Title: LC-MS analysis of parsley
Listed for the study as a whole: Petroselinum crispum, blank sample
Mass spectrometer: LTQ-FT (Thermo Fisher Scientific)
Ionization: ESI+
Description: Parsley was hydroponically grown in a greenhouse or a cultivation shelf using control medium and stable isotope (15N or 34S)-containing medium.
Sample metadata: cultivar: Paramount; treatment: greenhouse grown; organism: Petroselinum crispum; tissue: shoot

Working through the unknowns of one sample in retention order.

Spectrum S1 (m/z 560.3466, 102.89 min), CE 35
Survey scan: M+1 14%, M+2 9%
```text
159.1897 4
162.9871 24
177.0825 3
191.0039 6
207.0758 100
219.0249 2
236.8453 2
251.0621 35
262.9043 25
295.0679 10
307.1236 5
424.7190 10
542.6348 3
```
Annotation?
Ranked ion formulas (unconfirmed): C27H51N3O7P+ (65% of fragment height). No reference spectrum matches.

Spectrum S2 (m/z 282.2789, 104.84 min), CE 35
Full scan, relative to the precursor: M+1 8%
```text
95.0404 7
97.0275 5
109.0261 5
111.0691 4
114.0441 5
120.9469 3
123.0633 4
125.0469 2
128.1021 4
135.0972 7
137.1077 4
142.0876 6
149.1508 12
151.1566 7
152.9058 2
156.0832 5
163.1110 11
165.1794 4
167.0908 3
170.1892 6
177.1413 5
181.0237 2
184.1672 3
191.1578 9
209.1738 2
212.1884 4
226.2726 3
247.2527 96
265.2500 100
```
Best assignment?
Ion formula probably C18H36NO+. Much of the strong signal is not assigned to this ion.

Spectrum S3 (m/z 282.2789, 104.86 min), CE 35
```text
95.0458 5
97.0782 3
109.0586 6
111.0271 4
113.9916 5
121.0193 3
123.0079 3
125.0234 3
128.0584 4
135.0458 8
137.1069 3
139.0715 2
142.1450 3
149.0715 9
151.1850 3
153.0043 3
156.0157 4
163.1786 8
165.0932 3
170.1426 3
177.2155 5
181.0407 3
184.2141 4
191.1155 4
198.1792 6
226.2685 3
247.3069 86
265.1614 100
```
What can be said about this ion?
Ion formula probably C18H36NO+. Much of the strong signal is not assigned to this ion.

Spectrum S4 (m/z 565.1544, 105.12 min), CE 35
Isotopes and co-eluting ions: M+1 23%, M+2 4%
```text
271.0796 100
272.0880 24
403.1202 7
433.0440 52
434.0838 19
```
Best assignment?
Ion formula probably C26H29O14+. This scan alone may not settle the call.

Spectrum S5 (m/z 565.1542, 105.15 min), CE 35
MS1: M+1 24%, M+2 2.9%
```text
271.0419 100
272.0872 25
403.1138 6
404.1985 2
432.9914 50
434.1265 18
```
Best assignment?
Ion formula probably C26H29O14+. This scan alone may not settle the call. Much of the strong signal is not assigned to this ion.

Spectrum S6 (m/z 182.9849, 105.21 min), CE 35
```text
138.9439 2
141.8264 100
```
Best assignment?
Likely inorganic or metal-containing ion. Confidence 0.65. The spectrum may be mixed.

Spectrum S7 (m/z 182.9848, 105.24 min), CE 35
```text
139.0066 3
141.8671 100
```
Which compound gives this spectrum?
Likely inorganic or metal-containing ion. Confidence 0.65.

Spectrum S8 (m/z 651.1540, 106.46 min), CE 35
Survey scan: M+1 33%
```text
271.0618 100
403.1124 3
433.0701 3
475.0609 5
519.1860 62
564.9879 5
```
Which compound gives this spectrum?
Ranked ion formulas (unconfirmed): C23H32N4O16P+ (83% of fragment height). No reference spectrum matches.
